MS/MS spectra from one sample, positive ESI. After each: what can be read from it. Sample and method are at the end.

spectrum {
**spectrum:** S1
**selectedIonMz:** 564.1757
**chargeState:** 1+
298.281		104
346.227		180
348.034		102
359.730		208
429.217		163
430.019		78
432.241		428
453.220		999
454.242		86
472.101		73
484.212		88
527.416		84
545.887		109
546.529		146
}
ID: Unassigned. Eluted at 14.2 min. Energy setting: 35.

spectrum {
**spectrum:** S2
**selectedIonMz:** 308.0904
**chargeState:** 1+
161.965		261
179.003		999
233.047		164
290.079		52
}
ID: Ranked ion formulas (unconfirmed): C10H18N3O6S+ (50% of fragment height). Eluted at 13.9 min. Energy setting: 35.

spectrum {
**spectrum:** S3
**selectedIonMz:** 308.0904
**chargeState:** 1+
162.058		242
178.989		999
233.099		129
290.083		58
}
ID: Ranked ion formulas (unconfirmed): C10H18N3O6S+ (57% of fragment height). The first would be C10H17N3O6S as [M+H]+. Eluted at 13.9 min. Energy setting: 35.

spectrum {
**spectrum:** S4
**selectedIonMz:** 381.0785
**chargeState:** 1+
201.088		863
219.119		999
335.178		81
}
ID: Likely inorganic or metal-containing ion. A better scan would help confirm this. Eluted at 13.2 min. Energy setting: 35.

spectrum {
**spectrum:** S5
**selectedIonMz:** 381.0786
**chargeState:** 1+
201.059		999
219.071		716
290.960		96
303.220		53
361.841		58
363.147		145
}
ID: Ranked ion formulas (unconfirmed): C13H21N2O7S2+ (51% of fragment height). Eluted at 13.8 min. Energy setting: 35.

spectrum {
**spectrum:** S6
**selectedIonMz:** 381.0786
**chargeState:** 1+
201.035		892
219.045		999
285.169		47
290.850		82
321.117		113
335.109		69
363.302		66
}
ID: Ranked ion formulas (unconfirmed): C12H17N2O12+ (54% of fragment height); C24H14ClN2O+ (54% of fragment height). Eluted at 13.4 min. Energy setting: 35.

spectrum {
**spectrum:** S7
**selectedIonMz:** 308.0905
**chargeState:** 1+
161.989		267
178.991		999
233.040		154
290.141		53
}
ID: Ranked ion formulas (unconfirmed): C10H18N3O6S+ (50% of fragment height). Eluted at 14.0 min. Energy setting: 35.

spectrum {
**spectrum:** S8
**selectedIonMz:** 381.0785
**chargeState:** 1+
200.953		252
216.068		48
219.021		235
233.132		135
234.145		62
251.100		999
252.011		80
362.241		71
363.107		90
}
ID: Ranked ion formulas (unconfirmed): C13H21N2O7S2+ (58% of fragment height). Eluted at 14.3 min. Energy setting: 35.

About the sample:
Listed for the study as a whole: Petroselinum crispum, blank sample
Acquired on: LTQ-FT (Thermo Fisher Scientific)
This injection: organism: Petroselinum crispum; cultivar: Paramount; treatment: cultivation shelf grown; tissue: root
Title: LC-MS analysis of parsley
